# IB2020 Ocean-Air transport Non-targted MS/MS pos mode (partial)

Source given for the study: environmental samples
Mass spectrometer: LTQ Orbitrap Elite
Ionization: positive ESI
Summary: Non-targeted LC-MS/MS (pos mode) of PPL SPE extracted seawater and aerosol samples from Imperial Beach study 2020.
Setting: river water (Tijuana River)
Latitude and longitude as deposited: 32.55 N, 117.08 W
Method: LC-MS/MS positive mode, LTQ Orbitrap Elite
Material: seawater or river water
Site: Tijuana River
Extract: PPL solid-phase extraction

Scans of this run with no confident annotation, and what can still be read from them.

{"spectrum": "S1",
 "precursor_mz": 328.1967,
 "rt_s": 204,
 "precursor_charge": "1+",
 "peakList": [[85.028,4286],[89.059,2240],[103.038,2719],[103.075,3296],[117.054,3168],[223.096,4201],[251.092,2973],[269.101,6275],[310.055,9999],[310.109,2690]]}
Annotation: The ion is C13H30NO8+. This scan alone may not settle the call.

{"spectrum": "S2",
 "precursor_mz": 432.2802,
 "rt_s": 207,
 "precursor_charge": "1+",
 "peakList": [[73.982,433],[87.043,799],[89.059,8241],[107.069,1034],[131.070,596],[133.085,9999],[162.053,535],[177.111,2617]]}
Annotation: Likely Nonaethylene glycol, OCCOCCOCCOCCOCCOCCOCCOCCOCCO (C18H38O10, [M+NH4]+). Class: Organooxygen compounds.
Chance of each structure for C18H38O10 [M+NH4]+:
Nonaethylene glycol, OCCOCCOCCOCCOCCOCCOCCOCCOCCO (84%)
other (16%)
Peaks:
87.043 = C4H7O2+
89.059 = C4H9O2+ (*CCOCCO)
107.069 = C4H11O3+ (*OCCOCCO)
131.070 = C6H11O3+
133.085 = C6H13O3+ (*CCOCCOCCO)
177.111 = C8H17O4+ (*CCOCCOCCOCCO)

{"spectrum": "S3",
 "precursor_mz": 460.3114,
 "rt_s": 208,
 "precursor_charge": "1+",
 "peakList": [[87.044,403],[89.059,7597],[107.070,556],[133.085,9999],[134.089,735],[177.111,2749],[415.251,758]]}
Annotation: [M+NH4]+ of C20H42O10; best candidate, uncertain: PEG-10EO, CCOCCOCCOCCOCCOCCOCCOCCOCCOCCO. Class: Organooxygen compounds.
Chance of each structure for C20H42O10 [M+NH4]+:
PEG-10EO, CCOCCOCCOCCOCCOCCOCCOCCOCCOCCO (55%)
other (45%)
Peaks:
87.044 = C4H7O2+
89.059 = C4H9O2+
107.070 = C4H11O3+
133.085 = C6H13O3+
177.111 = C8H17O4+
415.251 = C18H39O10+ (C2H7N lost)

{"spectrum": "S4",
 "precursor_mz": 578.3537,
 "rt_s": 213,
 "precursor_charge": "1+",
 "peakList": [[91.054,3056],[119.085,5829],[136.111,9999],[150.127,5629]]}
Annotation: Tentative formulas, best first: C28H52NO11+ 0.85. Under C28H52NO11+: peaks explained: 150.127 C10H16N+, 119.085 C9H11+, 91.054 C7H7+.

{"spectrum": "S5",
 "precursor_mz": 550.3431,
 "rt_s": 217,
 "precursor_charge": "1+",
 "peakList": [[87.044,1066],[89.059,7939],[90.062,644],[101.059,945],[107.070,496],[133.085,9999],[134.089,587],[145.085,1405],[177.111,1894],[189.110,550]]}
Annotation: Tentatively OCCOCCOCCOCC(COCCOCCO)(COCCOCCO)COCCOCCO or a related isomer (C23H48O13, [M+NH4]+).
Peaks:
87.044 = C4H7O2+
89.059 = C4H9O2+
101.059 = C5H9O2+
107.070 = C4H11O3+
133.085 = C6H13O3+
145.085 = C7H13O3+
177.111 = C8H17O4+

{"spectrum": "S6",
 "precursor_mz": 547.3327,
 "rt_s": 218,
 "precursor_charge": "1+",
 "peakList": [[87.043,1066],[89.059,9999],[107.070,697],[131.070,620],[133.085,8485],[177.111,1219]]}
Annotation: Likely dodecaethylene glycol, OCCOCCOCCOCCOCCOCCOCCOCCOCCOCCOCCOCCO (C24H50O13, [M+H]+).
Chance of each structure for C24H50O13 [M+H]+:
dodecaethylene glycol, OCCOCCOCCOCCOCCOCCOCCOCCOCCOCCOCCOCCO (84%)
other (16%)
Peaks:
87.043 = C4H7O2+
89.059 = C4H9O2+ (*CCOCCO)
107.070 = C4H11O3+ (*OCCOCCO)
131.070 = C6H11O3+
133.085 = C6H13O3+ (*CCOCCOCCO)
177.111 = C8H17O4+ (*CCOCCOCCOCCO)

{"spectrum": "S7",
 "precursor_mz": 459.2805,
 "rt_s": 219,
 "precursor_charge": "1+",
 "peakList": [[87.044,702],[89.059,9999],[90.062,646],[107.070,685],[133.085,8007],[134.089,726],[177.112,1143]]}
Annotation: [M+H]+ of C20H42O11; best candidate, uncertain: decaethylene glycol, OCCOCCOCCOCCOCCOCCOCCOCCOCCOCCO. Class: Organooxygen compounds.
Chance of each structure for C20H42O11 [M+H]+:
decaethylene glycol, OCCOCCOCCOCCOCCOCCOCCOCCOCCOCCO (70%)
other (30%)
Peaks:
87.044 = C4H7O2+
89.059 = C4H9O2+
107.070 = C4H11O3+
133.085 = C6H13O3+
177.112 = C8H17O4+

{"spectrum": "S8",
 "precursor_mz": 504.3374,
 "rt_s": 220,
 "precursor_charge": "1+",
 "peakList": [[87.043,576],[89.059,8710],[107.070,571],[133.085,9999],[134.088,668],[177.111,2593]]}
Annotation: [M+NH4]+ of C22H46O11; best candidate, uncertain: CCOCCOCCOCCOCCOCCOCCOCCOCCOCCOCCO.
Chance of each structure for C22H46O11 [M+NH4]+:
CCOCCOCCOCCOCCOCCOCCOCCOCCOCCOCCO (64%)
OCCOCCOCCOCCOCCCCOCCOCCOCCOCCOCCO (3%)
other (33%)
Peaks:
87.043 = C4H7O2+
89.059 = C4H9O2+
107.070 = C4H11O3+
133.085 = C6H13O3+
177.111 = C8H17O4+

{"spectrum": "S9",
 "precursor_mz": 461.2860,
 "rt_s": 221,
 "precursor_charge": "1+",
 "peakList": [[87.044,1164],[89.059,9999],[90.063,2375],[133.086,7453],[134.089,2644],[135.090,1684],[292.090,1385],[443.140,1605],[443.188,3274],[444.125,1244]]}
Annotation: Low-mass fragments fit 133.086 C6H13O3+, 89.059 C4H9O2+, 87.044 C4H7O2+.

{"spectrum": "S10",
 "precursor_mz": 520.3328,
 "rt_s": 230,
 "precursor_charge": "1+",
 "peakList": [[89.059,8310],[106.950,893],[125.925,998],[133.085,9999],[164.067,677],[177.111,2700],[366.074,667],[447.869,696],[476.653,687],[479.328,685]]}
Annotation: Likely undecaethylene glycol, OCCOCCOCCOCCOCCOCCOCCOCCOCCOCCOCCO (C22H46O12, [M+NH4]+). This scan alone may not settle the call.
Chance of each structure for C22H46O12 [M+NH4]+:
undecaethylene glycol, OCCOCCOCCOCCOCCOCCOCCOCCOCCOCCOCCO (90%)
other (10%)
Peaks:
89.059 = C4H9O2+ (*CCOCCO)
133.085 = C6H13O3+ (*CCOCCOCCO)
177.111 = C8H17O4+ (*CCOCCOCCOCCO)

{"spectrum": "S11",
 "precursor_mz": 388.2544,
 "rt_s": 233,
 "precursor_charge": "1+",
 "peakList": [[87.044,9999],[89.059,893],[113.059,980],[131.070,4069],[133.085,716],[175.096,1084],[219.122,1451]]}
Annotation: Tentatively Octaethylene glycol, OCCOCCOCCOCCOCCOCCOCCOCCO or a related isomer (C16H34O9, [M+NH4]+). Class: Organooxygen compounds.
Chance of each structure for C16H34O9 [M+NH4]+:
Octaethylene glycol, OCCOCCOCCOCCOCCOCCOCCOCCO (33%)
other (67%)
Peaks:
87.044 = C4H7O2+
89.059 = C4H9O2+
113.059 = C6H9O2+
131.070 = C6H11O3+
133.085 = C6H13O3+
175.096 = C8H15O4+

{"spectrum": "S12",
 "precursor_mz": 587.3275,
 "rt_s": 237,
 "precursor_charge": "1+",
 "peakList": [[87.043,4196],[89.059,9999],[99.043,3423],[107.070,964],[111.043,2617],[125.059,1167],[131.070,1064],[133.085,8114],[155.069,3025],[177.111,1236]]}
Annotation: Likely formula C26H50O14 ([M+H]+, ion C26H51O14+).
Chance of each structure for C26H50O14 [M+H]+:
OCCOCCOCCOCCOCCOC1COC2C(OCCOCCOCCOCCOCCO)COC12 (in silico) (9%)
O=C(CCCCC(=O)OCCOCCOCCOCCOCCO)OCCOCCOCCOCCOCCO (in silico) (4%)
other (87%)
Peaks:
87.043 = C4H7O2+
89.059 = C4H9O2+
99.043 = C5H7O2+
107.070 = C4H11O3+
111.043 = C6H7O2+
125.059 = C7H9O2+
131.070 = C6H11O3+
133.085 = C6H13O3+
155.069 = C8H11O3+
177.111 = C8H17O4+

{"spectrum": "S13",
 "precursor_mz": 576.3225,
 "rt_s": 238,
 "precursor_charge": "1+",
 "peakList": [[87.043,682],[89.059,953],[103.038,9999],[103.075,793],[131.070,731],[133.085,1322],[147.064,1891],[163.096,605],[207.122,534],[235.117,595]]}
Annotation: Tentatively COC(=O)CCOCCOCCOCCOCCOCCOCCOCCOCCOCCOCC(=O)O or a related isomer (C24H46O14, [M+NH4]+).
Chance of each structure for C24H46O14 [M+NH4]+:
COC(=O)CCOCCOCCOCCOCCOCCOCCOCCOCCOCCOCC(=O)O (27%)
O=CCOCCOCCOCCOCCOCCOCCOCCOCCOCCOCCOCC(=O)O (14%)
CC(=O)OCCOCCOCCOCCOCCOCCOCCOCCOCCOCCOCC(=O)O (14%)
COC(=O)COCCOCCOCCOCCOCCOCCOCCOCCOCCOCC(=O)OC (4%)
other (41%)
Peaks:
87.043 = C4H7O2+
89.059 = C4H9O2+
103.038 = C4H7O3+
103.075 = C5H11O2+
131.070 = C6H11O3+
133.085 = C6H13O3+
147.064 = C6H11O4+
163.096 = C7H15O4+
207.122 = C9H19O5+
235.117 = C10H19O6+

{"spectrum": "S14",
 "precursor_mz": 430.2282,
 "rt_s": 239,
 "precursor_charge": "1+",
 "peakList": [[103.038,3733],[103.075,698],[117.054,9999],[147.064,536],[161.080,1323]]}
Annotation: Likely COC(=O)COCCOCCOCCOCCOCCOCCOCC(=O)O (C17H32O11, [M+NH4]+).
Chance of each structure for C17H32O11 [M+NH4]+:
COC(=O)COCCOCCOCCOCCOCCOCCOCC(=O)O (74%)
other (26%)
Peaks:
103.038 = C4H7O3+
103.075 = C5H11O2+
117.054 = C5H9O3+ (*CCOCC(=O)OC)
147.064 = C6H11O4+
161.080 = C7H13O4+ (*CCOCCOCC(=O)OC)

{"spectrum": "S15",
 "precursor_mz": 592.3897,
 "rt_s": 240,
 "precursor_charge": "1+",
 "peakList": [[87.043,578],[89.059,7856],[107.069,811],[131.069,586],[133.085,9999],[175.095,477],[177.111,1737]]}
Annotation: Likely formula C26H54O13 ([M+NH4]+, ion C26H58NO13+).
Chance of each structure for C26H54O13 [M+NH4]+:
CCOCCOCCOCCOCCOCCOCCOCCOCCOCCOCCOCCOCCO (43%)
OCCOCCOCCOCCOCCOCCCCOCCOCCOCCOCCOCCOCCO (5%)
other (52%)
Peaks:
87.043 = C4H7O2+
89.059 = C4H9O2+
107.069 = C4H11O3+
131.069 = C6H11O3+
133.085 = C6H13O3+
177.111 = C8H17O4+

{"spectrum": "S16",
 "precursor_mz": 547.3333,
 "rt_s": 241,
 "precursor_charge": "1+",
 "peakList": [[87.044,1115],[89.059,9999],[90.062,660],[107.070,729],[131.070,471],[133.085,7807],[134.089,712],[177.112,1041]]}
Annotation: Likely dodecaethylene glycol, OCCOCCOCCOCCOCCOCCOCCOCCOCCOCCOCCOCCO (C24H50O13, [M+H]+). Class: Organooxygen compounds.
Chance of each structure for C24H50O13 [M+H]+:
dodecaethylene glycol, OCCOCCOCCOCCOCCOCCOCCOCCOCCOCCOCCOCCO (84%)
other (16%)
Peaks:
87.044 = C4H7O2+
89.059 = C4H9O2+ (*CCOCCO)
107.070 = C4H11O3+ (*OCCOCCO)
131.070 = C6H11O3+
133.085 = C6H13O3+ (*CCOCCOCCO)
177.112 = C8H17O4+ (*CCOCCOCCOCCO)

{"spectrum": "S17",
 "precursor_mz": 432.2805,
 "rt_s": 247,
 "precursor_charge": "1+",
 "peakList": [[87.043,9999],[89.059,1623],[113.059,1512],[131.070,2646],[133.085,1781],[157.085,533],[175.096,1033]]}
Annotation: [M+NH4]+ of C18H38O10; best candidate, uncertain: Nonaethylene glycol, OCCOCCOCCOCCOCCOCCOCCOCCOCCO. Class: Organooxygen compounds.
Chance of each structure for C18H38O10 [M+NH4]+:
Nonaethylene glycol, OCCOCCOCCOCCOCCOCCOCCOCCOCCO (63%)
other (37%)
Peaks:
87.043 = C4H7O2+
89.059 = C4H9O2+
113.059 = C6H9O2+
131.070 = C6H11O3+
133.085 = C6H13O3+
157.085 = C8H13O3+
175.096 = C8H15O4+

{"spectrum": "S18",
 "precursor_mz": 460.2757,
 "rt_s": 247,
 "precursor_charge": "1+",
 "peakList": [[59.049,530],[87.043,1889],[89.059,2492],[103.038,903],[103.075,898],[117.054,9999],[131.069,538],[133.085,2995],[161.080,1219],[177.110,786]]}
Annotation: Likely COC(=O)COCCOCCOCCOCCOCCOCCOCCOCCO (C19H38O11, [M+NH4]+).
Chance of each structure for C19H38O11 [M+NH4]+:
COC(=O)COCCOCCOCCOCCOCCOCCOCCOCCO (72%)
O=C(O)CCOCCOCCOCCOCCOCCOCCOCCOCCO (5%)
other (23%)
Peaks:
59.049 = C3H7O+
87.043 = C4H7O2+
89.059 = C4H9O2+ (*CCOCCO)
103.038 = C4H7O3+
103.075 = C5H11O2+
117.054 = C5H9O3+
131.069 = C6H11O3+
133.085 = C6H13O3+ (*CCOCCOCCO)
161.080 = C7H13O4+
177.110 = C8H17O4+ (*CCOCCOCCOCCO)

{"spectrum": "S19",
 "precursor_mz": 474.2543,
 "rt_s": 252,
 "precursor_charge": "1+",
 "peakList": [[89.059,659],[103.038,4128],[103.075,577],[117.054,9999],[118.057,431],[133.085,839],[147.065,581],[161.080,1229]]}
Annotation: Likely COC(=O)COCCOCCOCCOCCOCCOCCOCCOCC(=O)O (C19H36O12, [M+NH4]+). Class: Carboxylic acids and derivatives.
Chance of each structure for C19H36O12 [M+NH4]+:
COC(=O)COCCOCCOCCOCCOCCOCCOCCOCC(=O)O (72%)
other (28%)
Peaks:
89.059 = C4H9O2+
103.038 = C4H7O3+
103.075 = C5H11O2+
117.054 = C5H9O3+ (*CCOCC(=O)OC)
133.085 = C6H13O3+
147.065 = C6H11O4+
161.080 = C7H13O4+ (*CCOCCOCC(=O)OC)

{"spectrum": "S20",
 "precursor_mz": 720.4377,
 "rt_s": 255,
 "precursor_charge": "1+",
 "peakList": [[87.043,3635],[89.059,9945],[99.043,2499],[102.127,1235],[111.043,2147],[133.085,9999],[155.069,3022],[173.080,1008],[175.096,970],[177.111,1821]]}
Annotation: Tentative formulas, best first: C32H66NO16+ 0.65. Under C32H66NO16+: main product ions: 177.111 C8H17O4+, 175.096 C8H15O4+, 173.080 C8H13O4+, 155.069 C8H11O3+, 133.085 C6H13O3+, 111.043 C6H7O2+, 99.043 C5H7O2+, 89.059 C4H9O2+, 87.043 C4H7O2+.

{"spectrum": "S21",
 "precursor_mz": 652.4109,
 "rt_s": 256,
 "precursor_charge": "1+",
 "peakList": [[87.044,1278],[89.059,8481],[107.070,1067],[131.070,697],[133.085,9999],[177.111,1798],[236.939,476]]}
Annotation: Likely HO-PEG14-OH, OCCOCCOCCOCCOCCOCCOCCOCCOCCOCCOCCOCCOCCOCCO (C28H58O15, [M+NH4]+).
Chance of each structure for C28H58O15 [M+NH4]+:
HO-PEG14-OH, OCCOCCOCCOCCOCCOCCOCCOCCOCCOCCOCCOCCOCCOCCO (85%)
other (15%)
Peaks:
87.044 = C4H7O2+
89.059 = C4H9O2+ (*CCOCCO)
107.070 = C4H11O3+ (*OCCOCCO)
131.070 = C6H11O3+
133.085 = C6H13O3+ (*CCOCCOCCO)
177.111 = C8H17O4+ (*CCOCCOCCOCCO)

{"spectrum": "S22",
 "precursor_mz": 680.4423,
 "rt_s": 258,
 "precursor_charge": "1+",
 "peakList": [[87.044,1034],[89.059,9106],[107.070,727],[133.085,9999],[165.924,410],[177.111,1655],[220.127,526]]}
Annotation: Tentatively OCCOCCOCCOCCOCCOCCOCCCCOCCOCCOCCOCCOCCOCCOCCO or a related isomer (C30H62O15, [M+NH4]+). Class: Organooxygen compounds.
Chance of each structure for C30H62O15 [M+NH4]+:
CCOCCOCCOCCOCCOCCOCCOCCOCCOCCOCCOCCOCCOCCOCCO (30%)
OCCOCCOCCOCCOCCOCCOCCCCOCCOCCOCCOCCOCCOCCOCCO (17%)
other (53%)
Peaks:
87.044 = C4H7O2+
89.059 = C4H9O2+
107.070 = C4H11O3+
133.085 = C6H13O3+
177.111 = C8H17O4+

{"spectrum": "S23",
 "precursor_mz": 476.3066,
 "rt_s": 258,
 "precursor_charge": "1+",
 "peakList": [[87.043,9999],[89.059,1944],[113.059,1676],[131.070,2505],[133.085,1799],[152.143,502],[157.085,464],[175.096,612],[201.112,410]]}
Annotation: Likely decaethylene glycol, OCCOCCOCCOCCOCCOCCOCCOCCOCCOCCO (C20H42O11, [M+NH4]+).
Chance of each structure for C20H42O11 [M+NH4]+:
decaethylene glycol, OCCOCCOCCOCCOCCOCCOCCOCCOCCOCCO (73%)
COC(COCCOCCOCCOCCOCCOCCOCCOCCO)OC (3%)
other (24%)
Peaks:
87.043 = C4H7O2+
89.059 = C4H9O2+ (*CCOCCO)
113.059 = C6H9O2+
131.070 = C6H11O3+
133.085 = C6H13O3+ (*CCOCCOCCO)
152.143 = C10H18N+
157.085 = C8H13O3+
175.096 = C8H15O4+
201.112 = C10H17O4+

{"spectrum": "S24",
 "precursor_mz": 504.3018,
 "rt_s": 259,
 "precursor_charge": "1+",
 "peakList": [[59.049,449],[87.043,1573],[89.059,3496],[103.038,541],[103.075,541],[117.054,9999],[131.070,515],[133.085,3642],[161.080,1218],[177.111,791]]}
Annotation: Likely COC(=O)COCCOCCOCCOCCOCCOCCOCCOCCOCCO (C21H42O12, [M+NH4]+).
Chance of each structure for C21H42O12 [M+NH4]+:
COC(=O)COCCOCCOCCOCCOCCOCCOCCOCCOCCO (78%)
other (22%)
Peaks:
59.049 = C3H7O+
87.043 = C4H7O2+
89.059 = C4H9O2+ (*CCOCCO)
103.038 = C4H7O3+
103.075 = C5H11O2+
117.054 = C5H9O3+
131.070 = C6H11O3+
133.085 = C6H13O3+ (*CCOCCOCCO)
161.080 = C7H13O4+
177.111 = C8H17O4+ (*CCOCCOCCOCCO)

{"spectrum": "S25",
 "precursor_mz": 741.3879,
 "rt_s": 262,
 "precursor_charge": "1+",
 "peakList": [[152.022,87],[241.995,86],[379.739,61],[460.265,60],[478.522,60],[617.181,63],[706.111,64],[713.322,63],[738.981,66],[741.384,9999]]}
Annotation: Tentative composition C32H62NaO17+. Another ion of the same compound would help confirm this.

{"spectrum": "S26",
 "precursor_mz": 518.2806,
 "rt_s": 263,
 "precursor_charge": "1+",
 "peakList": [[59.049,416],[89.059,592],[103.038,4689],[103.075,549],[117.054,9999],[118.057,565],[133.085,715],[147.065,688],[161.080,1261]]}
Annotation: [M+NH4]+ of C21H40O13; best candidate, uncertain: COC(=O)COCCOCCOCCOCCOCCOCCOCCOCCOCC(=O)O.
Chance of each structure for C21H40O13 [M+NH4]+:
COC(=O)COCCOCCOCCOCCOCCOCCOCCOCCOCC(=O)O (67%)
other (33%)
Peaks:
59.049 = C3H7O+
89.059 = C4H9O2+
103.038 = C4H7O3+
103.075 = C5H11O2+
117.054 = C5H9O3+
133.085 = C6H13O3+
147.065 = C6H11O4+
161.080 = C7H13O4+

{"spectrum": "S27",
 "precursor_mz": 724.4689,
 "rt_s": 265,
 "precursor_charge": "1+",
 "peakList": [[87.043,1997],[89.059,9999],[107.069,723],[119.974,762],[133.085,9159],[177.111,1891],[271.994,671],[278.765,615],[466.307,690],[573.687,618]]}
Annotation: Tentative composition C32H70NO16+.
Chance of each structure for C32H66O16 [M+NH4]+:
OCCOCCOCCOCCOCCOCCOCCOCCCCOCCOCCOCCOCCOCCOCCOCCO (in silico) (11%)
CCOCCOCCOCCOCCOCCOCCOCCOCCOCCOCCOCCOCCOCCOCCOCCO (4%)
other (85%)
Peaks:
87.043 = C4H7O2+
89.059 = C4H9O2+
107.069 = C4H11O3+
133.085 = C6H13O3+
177.111 = C8H17O4+

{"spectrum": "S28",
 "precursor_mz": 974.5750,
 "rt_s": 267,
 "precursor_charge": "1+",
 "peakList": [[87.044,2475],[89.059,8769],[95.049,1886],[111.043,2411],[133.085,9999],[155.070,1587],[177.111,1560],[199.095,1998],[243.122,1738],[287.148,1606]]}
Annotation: Low-mass fragments fit 155.070 C8H11O3+, 133.085 C6H13O3+, 111.043 C6H7O2+, 95.049 C6H7O+, 89.059 C4H9O2+, 87.044 C4H7O2+.

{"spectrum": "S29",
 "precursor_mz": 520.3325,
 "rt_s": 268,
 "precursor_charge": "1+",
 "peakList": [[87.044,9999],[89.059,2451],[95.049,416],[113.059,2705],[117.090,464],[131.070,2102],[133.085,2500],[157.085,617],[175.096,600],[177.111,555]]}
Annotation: Likely undecaethylene glycol, OCCOCCOCCOCCOCCOCCOCCOCCOCCOCCOCCO (C22H46O12, [M+NH4]+). Class: Organooxygen compounds.
Chance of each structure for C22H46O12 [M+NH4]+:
undecaethylene glycol, OCCOCCOCCOCCOCCOCCOCCOCCOCCOCCOCCO (71%)
other (29%)
Peaks:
87.044 = C4H7O2+
89.059 = C4H9O2+ (*CCOCCO)
95.049 = C6H7O+
113.059 = C6H9O2+
117.090 = C6H13O2+
131.070 = C6H11O3+
133.085 = C6H13O3+ (*CCOCCOCCO)
157.085 = C8H13O3+
175.096 = C8H15O4+
177.111 = C8H17O4+ (*CCOCCOCCOCCO)

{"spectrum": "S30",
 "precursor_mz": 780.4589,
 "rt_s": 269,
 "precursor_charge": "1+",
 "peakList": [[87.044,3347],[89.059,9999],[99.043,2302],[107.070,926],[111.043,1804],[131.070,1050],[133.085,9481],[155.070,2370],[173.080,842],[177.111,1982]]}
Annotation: Low-mass fragments fit 173.080 C8H13O4+, 155.070 C8H11O3+, 133.085 C6H13O3+, 131.070 C6H11O3+, 111.043 C6H7O2+, 107.070 C4H11O3+, 99.043 C5H7O2+, 89.059 C4H9O2+, 87.044 C4H7O2+.
